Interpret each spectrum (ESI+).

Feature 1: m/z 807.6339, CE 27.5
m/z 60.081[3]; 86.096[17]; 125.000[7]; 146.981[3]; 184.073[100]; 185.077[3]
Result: Best ion formula, uncertain: C45H89N2NaO6P+.
Peak assignments: 86.096: C5H12N+

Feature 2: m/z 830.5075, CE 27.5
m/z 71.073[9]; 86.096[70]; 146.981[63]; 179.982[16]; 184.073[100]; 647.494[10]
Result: A weak lead: PE 40:6, C45H78NO8P, [M+K]+. This ion alone may not settle the call.
Peak assignments: 179.982: C2H8KNO4P+ | 86.096: C5H12N+

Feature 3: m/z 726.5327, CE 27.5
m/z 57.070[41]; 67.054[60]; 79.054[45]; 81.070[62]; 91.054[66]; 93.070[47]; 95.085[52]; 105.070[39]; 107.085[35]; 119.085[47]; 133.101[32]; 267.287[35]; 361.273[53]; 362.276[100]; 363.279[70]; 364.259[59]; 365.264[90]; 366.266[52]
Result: Best ion formula, uncertain: C41H75NO7P+. What was isolated is the M+2 isotope of that ion.

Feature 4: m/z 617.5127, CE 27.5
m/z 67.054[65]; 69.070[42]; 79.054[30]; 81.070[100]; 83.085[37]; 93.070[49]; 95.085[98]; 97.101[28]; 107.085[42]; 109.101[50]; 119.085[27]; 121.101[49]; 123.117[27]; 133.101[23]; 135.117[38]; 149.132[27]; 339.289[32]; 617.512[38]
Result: Best ion formula, uncertain: C39H69O5+.
Peak assignments: 617.512: C39H69O5+ precursor | 339.289: C21H39O3+ | 149.132: C11H17+ | 135.117: C10H15+ | 133.101: C10H13+ | 123.117: C9H15+ | 121.101: C9H13+ | 119.085: C9H11+ | 109.101: C8H13+ | 107.085: C8H11+ | 97.101: C7H13+ | 95.085: C7H11+ | 93.070: C7H9+ | 83.085: C6H11+ | 81.070: C6H9+ | 79.054: C6H7+ | 69.070: C5H9+ | 67.054: C5H7+

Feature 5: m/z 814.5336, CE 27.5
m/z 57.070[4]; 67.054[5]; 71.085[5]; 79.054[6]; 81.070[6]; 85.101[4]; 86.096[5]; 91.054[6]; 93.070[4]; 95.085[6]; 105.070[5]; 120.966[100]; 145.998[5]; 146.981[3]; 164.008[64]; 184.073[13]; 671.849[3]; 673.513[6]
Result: Best ion formula, uncertain: C45H78NNaO8P+. Much of the strong signal is not assigned to this ion.

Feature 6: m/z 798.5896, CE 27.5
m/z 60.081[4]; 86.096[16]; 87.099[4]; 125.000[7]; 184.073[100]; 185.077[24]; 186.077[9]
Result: Best ion formula, uncertain: C45H83NO8P+.

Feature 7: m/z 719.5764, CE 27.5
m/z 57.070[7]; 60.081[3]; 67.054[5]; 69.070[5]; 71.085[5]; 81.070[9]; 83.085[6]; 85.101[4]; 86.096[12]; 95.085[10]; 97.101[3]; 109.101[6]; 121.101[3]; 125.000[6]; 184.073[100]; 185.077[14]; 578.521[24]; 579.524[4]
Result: [M+H]+ of PC O-32:1, C40H80NO7P. What was isolated is the M+1 isotope of that ion.

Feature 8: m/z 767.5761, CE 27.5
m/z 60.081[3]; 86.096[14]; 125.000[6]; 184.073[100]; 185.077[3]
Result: Ion formula C44H81NO7P+; adduct and structure open. Class: Glycerophospholipids. What was isolated is the M+1 isotope of that ion.

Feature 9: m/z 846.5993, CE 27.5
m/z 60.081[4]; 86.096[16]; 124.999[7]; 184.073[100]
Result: Best ion formula, uncertain: C49H85NO8P+. Class: Glycerophospholipids.
Peak assignments: 124.999: C2H6O4P+ | 86.096: C5H12N+

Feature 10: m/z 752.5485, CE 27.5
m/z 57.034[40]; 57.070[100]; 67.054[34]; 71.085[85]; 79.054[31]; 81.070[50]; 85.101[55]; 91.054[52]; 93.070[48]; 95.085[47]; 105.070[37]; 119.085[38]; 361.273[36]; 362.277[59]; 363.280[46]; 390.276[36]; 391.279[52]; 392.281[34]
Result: A weak lead: PE O-38:6, C43H76NO7P, [M+H]+. What was isolated is the M+2 isotope of that ion.

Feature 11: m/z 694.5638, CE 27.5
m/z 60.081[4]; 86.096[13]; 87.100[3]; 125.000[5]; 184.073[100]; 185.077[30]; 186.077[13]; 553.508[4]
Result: Probably PC O-30:0, C38H78NO7P, as [M+H]+. What was isolated is the M+2 isotope of that ion.

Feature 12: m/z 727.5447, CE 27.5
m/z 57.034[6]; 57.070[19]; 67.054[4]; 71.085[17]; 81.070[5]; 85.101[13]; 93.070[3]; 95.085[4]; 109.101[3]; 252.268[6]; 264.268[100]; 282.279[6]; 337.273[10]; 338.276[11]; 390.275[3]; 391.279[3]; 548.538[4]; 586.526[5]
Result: Ion formula C41H77NO7P+; adduct and structure open. Class: Glycerophospholipids. What was isolated is the M+1 isotope of that ion.

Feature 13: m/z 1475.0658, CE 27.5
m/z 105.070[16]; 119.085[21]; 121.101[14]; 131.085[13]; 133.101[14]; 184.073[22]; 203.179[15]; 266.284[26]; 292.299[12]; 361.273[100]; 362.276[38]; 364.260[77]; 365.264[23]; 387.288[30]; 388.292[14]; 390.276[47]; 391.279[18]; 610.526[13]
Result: Small ions: 133.101 C10H13+, 131.085 C10H11+, 121.101 C9H13+, 119.085 C9H11+, 105.070 C8H9+. No confident formula. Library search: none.

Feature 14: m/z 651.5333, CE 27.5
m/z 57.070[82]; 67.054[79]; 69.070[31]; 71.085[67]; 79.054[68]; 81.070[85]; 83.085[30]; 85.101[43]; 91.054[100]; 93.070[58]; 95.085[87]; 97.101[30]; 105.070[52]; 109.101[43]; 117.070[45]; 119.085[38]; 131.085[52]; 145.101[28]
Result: Best ion formula, uncertain: C43H71O4+.
Peak assignments: 145.101: C11H13+ | 131.085: C10H11+ | 119.085: C9H11+ | 117.070: C9H9+ | 109.101: C8H13+ | 105.070: C8H9+ | 97.101: C7H13+ | 95.085: C7H11+ | 93.070: C7H9+ | 91.054: C7H7+ | 85.101: C6H13+ | 83.085: C6H11+ | 81.070: C6H9+ | 79.054: C6H7+ | 71.085: C5H11+ | 69.070: C5H9+ | 67.054: C5H7+ | 57.070: C4H9+

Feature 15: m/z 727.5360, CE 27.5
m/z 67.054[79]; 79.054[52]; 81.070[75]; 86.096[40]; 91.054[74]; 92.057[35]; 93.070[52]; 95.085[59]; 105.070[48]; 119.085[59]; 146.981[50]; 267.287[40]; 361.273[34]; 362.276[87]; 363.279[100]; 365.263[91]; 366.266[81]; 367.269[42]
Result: Small ions: 119.085 C9H11+, 105.070 C8H9+, 95.085 C7H11+, 93.070 C7H9+, 91.054 C7H7+, 86.096 C5H12N+, 81.070 C6H9+, 79.054 C6H7+, 67.054 C5H7+. Often a marker: 91.054 (benzyl or tropylium), 86.096 (leucine or isoleucine immonium); isomers are possible. No confident formula. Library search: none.

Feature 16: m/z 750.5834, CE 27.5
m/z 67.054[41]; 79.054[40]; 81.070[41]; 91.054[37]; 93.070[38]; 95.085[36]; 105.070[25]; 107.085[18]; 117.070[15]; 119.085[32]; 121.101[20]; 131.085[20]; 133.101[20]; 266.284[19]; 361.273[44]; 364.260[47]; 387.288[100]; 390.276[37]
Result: A weak lead: HexCer 36:1;O2, C42H81NO8, [M+Na]+. This ion alone may not settle the call.
Peak assignments: 387.288: C25H39O3+ | 361.273: C23H37O3+ | 266.284: C18H36N+ | 133.101: C10H13+ | 131.085: C10H11+ | 121.101: C9H13+ | 119.085: C9H11+ | 117.070: C9H9+ | 107.085: C8H11+ | 105.070: C8H9+ | 95.085: C7H11+ | 93.070: C7H9+ | 91.054: C7H7+ | 81.070: C6H9+ | 79.054: C6H7+ | 67.054: C5H7+

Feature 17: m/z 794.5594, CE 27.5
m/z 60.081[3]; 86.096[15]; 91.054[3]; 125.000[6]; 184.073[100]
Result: Best ion formula, uncertain: C45H79NO8P+. What was isolated is the M+2 isotope of that ion.

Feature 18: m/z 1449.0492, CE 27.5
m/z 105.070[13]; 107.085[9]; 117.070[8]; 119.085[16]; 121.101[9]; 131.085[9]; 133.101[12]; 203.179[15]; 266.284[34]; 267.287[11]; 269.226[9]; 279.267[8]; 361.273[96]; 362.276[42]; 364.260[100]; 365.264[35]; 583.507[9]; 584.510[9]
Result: Small ions: 133.101 C10H13+, 131.085 C10H11+, 121.101 C9H13+, 119.085 C9H11+, 117.070 C9H9+, 107.085 C8H11+, 105.070 C8H9+. No confident formula. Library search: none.

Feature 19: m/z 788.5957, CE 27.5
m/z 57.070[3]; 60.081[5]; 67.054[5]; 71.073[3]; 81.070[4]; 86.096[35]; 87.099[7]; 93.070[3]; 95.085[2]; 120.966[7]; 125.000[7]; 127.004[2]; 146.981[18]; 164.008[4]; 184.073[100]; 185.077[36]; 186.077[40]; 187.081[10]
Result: Small ions: 86.096 C5H12N+, 67.054 C5H7+, 60.081 C3H10N+. No confident formula. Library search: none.

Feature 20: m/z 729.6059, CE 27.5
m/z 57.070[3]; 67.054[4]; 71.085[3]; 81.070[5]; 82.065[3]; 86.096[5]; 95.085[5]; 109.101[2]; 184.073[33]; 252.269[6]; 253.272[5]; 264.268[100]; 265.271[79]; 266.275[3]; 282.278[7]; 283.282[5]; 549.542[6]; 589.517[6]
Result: Small ions: 86.096 C5H12N+, 81.070 C6H9+. No confident formula. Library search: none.

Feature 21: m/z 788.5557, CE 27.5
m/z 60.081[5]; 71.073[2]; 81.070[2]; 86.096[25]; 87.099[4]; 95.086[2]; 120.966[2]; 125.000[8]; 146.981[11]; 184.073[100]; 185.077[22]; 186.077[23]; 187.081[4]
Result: Best ion formula, uncertain: C44H80NNaO7P+. Class: Glycerophospholipids.
Peak assignments: 146.981: C2H5NaO4P+ | 86.096: C5H12N+ | 60.081: C3H10N+

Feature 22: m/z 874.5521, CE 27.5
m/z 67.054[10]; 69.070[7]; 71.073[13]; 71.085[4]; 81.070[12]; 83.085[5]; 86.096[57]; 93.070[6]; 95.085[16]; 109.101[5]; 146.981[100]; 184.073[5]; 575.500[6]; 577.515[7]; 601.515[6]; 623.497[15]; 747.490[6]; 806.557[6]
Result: Small ions: 109.101 C8H13+, 95.085 C7H11+, 93.070 C7H9+, 86.096 C5H12N+, 83.085 C6H11+, 81.070 C6H9+, 69.070 C5H9+, 67.054 C5H7+. No confident formula. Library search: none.

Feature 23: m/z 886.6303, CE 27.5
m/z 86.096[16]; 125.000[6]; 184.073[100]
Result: Ion C52H89NO8P+, likely [M+H]+ of C52H88NO8P; structure open. Class: Glycerophospholipids.
Peak assignments: 125.000: C2H6O4P+ | 86.096: C5H12N+

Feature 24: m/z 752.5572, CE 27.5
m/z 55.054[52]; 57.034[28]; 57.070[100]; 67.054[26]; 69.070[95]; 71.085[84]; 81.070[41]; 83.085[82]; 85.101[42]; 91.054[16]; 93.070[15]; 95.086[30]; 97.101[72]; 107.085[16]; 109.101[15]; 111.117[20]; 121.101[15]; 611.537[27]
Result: Probably LPE 38:5, C43H78NO7P, as [M+H]+.
Peak assignments: 611.537: C41H71O3+ | 121.101: C9H13+ | 111.117: C8H15+ | 109.101: C8H13+ | 107.085: C8H11+ | 97.101: C7H13+ | 95.086: C7H11+ | 93.070: C7H9+ | 91.054: C7H7+ | 85.101: C6H13+ | 83.085: C6H11+ | 81.070: C6H9+ | 71.085: C5H11+ | 69.070: C5H9+ | 67.054: C5H7+ | 57.070: C4H9+ | 57.034: C3H5O+ | 55.054: C4H7+

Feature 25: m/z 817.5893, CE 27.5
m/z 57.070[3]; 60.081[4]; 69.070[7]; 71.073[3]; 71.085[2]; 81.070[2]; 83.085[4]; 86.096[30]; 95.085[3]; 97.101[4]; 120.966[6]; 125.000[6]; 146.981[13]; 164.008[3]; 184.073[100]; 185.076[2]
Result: Small ions: 86.096 C5H12N+, 69.070 C5H9+. No confident formula. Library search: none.
